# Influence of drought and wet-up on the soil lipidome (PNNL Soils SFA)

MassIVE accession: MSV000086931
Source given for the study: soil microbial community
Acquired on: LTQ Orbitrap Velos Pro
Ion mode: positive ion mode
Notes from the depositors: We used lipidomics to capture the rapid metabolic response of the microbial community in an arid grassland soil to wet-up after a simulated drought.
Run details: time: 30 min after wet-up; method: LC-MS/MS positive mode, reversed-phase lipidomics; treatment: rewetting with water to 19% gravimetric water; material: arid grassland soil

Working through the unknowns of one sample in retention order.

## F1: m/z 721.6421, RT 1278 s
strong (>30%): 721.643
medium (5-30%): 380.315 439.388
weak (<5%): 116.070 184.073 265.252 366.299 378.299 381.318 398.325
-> Ranked ion formulas (unconfirmed): C44H85N2O5+, score 0.74. Assuming C44H85N2O5+: fragments: 439.388 C26H51N2O3+, 398.325 C23H44NO4+, 380.315 C23H42NO3+, 265.252 C18H33O+, 116.070 C5H10NO2+.

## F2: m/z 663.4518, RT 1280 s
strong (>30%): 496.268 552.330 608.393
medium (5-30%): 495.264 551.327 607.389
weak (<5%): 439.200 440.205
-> C42H64O4P+; most likely C42H63O4P as [M+H]+. No structure assigned. Some main peaks are unassigned, so the spectrum may be mixed.

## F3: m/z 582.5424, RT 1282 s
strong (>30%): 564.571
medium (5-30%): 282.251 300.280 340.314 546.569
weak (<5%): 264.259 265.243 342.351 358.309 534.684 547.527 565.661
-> Best ion formula, uncertain: C36H72NO4+. A better scan would help confirm this. Some main peaks are unassigned, so the spectrum may be mixed.

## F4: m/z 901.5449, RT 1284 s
strong (>30%): 545.217 [C33H29N4O4+] 605.237 [C35H33N4O6+] 873.552 [C54H73N4O6+] 901.542 [C55H73N4O7+ (precursor)]
medium (5-30%): 529.223 573.212 [C34H29N4O5+] 623.248 [C35H35N4O7+] 851.517 855.540 [C54H71N4O5+] 883.528
weak (<5%): 95.085 184.074 517.218 555.203 562.216 563.225 595.254 [C34H35N4O6+] 622.237 741.682 823.518 842.537 869.524
-> Best ion formula, uncertain: C55H73N4O7+.
Candidates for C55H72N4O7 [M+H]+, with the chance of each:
- C=Cc1c(C)c2cc3nc(c4c5[nH]c(cc6nc(cc1[nH]2)C(C=O)=C6CC)c(C)c5C(=O)C4(O)C(=O)OC)C(CCC(=O)OCC=C(C)CCCC(C)CCCC(C)CCCC(C)C)C3C 43%
- not listed 57%

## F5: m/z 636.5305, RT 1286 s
strong (>30%): 97.101 [C7H13+] 111.116 [C8H15+] 155.010 [C3H8O5P+] 269.283 [C18H37O+] 587.549
medium (5-30%): 95.085 [C7H11+] 98.984 [H4O4P+] 99.116 [C7H15+] 109.101 [C8H13+] 123.116 [C9H15+] 125.132 [C9H17+] 142.026 [C2H9NO4P+] 173.020 [C3H10O6P+] 180.041 [C5H11NO4P+] 268.263 [C17H34NO+] 280.263 [C18H34NO+] 285.278 [C18H37O2+] 294.314 [C20H40N+] 323.329 [C22H43O+] 337.320 383.254 [C18H40O6P+] 618.574
-> Likely the lipid PE O-30:0 (C35H74NO6P, [M+H]+).

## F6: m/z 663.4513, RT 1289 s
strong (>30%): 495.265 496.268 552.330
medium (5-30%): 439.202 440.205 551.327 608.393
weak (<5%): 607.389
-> Ion formula C42H64O4P+; adduct and structure open. Some main peaks are unassigned, so the spectrum may be mixed.

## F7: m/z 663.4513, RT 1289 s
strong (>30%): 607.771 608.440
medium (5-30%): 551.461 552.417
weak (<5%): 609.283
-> Ion formula C42H64O4P+; adduct and structure open. A better scan would help confirm this.

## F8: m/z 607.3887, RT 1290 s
strong (>30%): 439.202 [C26H32O4P+] 495.264 [C30H40O4P+]
medium (5-30%): 383.139 [C22H24O4P+] 551.327 [C34H48O4P+]
-> C38H56O4P+; most likely C38H55O4P as [M+H]+. No structure assigned. Class: Organic phosphoric acids and derivatives.
Candidates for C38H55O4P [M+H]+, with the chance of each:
- CC(C)(C)c1ccc(OP(=O)(Oc2ccc(C(C)(C)C)cc2C(C)(C)C)Oc2ccc(C(C)(C)C)cc2C(C)(C)C)cc1 (in silico) 16%
- (2-tert-butylphenyl) bis(2,4-ditert-butylphenyl) phosphate, CC(C)(C)c1ccc(OP(=O)(Oc2ccccc2C(C)(C)C)Oc2ccc(C(C)(C)C)cc2C(C)(C)C)c(C(C)(C)C)c1 4%
- not listed 80%

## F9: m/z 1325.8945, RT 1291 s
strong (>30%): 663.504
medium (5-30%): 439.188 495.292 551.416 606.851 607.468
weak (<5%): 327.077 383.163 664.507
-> Best ion formula, uncertain: C84H127O8P2+. Another ion of the same compound would help confirm this. Some main peaks are unassigned, so the spectrum may be mixed.

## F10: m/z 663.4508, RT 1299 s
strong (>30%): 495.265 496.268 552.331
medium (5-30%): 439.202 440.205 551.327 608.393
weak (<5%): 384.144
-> Ion formula C42H64O4P+; adduct and structure open. Some main peaks are unassigned, so the spectrum may be mixed.

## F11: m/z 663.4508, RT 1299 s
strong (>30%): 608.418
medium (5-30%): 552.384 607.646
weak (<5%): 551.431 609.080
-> Ion formula C42H64O4P+; adduct and structure open. A better scan would help confirm this.

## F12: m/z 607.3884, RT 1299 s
strong (>30%): 439.202 [C26H32O4P+] 495.264 [C30H40O4P+]
medium (5-30%): 383.139 [C22H24O4P+] 551.327 [C34H48O4P+]
-> C38H56O4P+; most likely C38H55O4P as [M+H]+. No structure assigned.
Candidates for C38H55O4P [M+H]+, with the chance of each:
- CC(C)(C)c1ccc(OP(=O)(Oc2ccc(C(C)(C)C)cc2C(C)(C)C)Oc2ccc(C(C)(C)C)cc2C(C)(C)C)cc1 (in silico) 16%
- (2-tert-butylphenyl) bis(2,4-ditert-butylphenyl) phosphate, CC(C)(C)c1ccc(OP(=O)(Oc2ccccc2C(C)(C)C)Oc2ccc(C(C)(C)C)cc2C(C)(C)C)c(C(C)(C)C)c1 4%
- not listed 80%

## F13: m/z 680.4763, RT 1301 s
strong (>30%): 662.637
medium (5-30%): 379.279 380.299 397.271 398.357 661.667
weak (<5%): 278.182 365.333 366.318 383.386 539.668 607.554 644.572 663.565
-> Best ion formula, uncertain: C42H67NO4P+. Another ion of the same compound would help confirm this. Some main peaks are unassigned, so the spectrum may be mixed.

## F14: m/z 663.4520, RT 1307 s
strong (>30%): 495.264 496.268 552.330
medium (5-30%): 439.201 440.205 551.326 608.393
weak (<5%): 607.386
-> Ion formula C42H64O4P+; adduct and structure open. Some main peaks are unassigned, so the spectrum may be mixed.

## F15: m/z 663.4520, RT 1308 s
strong (>30%): 608.435 [C39H61O3P+•]
medium (5-30%): 552.379 607.599
weak (<5%): 551.366
-> Likely Tris(2,4-di-tert-butylphenyl)phosphate, CC(C)(C)c1ccc(OP(=O)(Oc2ccc(C(C)(C)C)cc2C(C)(C)C)Oc2ccc(C(C)(C)C)cc2C(C)(C)C)c(C(C)(C)C)c1 (C42H63O4P, [M+H]+). Class: Organic phosphoric acids and derivatives. A better scan would help confirm this.
Candidates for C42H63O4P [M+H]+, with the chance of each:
- Tris(2,4-di-tert-butylphenyl)phosphate, CC(C)(C)c1ccc(OP(=O)(Oc2ccc(C(C)(C)C)cc2C(C)(C)C)Oc2ccc(C(C)(C)C)cc2C(C)(C)C)c(C(C)(C)C)c1 77%
- not listed 23%

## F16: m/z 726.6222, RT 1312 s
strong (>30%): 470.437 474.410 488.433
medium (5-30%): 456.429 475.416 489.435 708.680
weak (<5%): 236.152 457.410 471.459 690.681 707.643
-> Ion formula C43H84NO7+; adduct and structure open. A better scan would help confirm this.

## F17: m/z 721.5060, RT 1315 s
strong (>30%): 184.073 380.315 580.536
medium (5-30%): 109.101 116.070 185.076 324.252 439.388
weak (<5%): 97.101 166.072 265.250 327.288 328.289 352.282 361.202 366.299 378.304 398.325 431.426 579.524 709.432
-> Fragments with one fitting formula: 116.070 C5H10NO2+, 109.101 C8H13+.

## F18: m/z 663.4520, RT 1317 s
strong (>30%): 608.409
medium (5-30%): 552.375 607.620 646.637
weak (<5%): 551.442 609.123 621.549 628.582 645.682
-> Ion formula C42H64O4P+; adduct and structure open. A better scan would help confirm this.

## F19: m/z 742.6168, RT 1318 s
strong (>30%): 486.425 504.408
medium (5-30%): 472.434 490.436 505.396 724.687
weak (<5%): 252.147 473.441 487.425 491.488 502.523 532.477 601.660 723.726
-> Ion formula C43H84NO8+; adduct and structure open. A better scan would help confirm this.

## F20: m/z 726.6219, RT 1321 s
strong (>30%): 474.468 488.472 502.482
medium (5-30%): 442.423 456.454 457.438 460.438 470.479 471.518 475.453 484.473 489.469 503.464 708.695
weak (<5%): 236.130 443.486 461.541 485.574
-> Ion formula C43H84NO7+; adduct and structure open. A better scan would help confirm this.

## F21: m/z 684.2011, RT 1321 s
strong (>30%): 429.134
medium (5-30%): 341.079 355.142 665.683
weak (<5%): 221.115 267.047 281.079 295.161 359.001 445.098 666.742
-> Reads as siloxane background ion. A better scan would help confirm this.

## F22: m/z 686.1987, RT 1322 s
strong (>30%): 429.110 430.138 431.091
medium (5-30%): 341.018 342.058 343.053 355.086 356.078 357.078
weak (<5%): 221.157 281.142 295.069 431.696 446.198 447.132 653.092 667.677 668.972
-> Reads as siloxane background ion. A better scan would help confirm this.
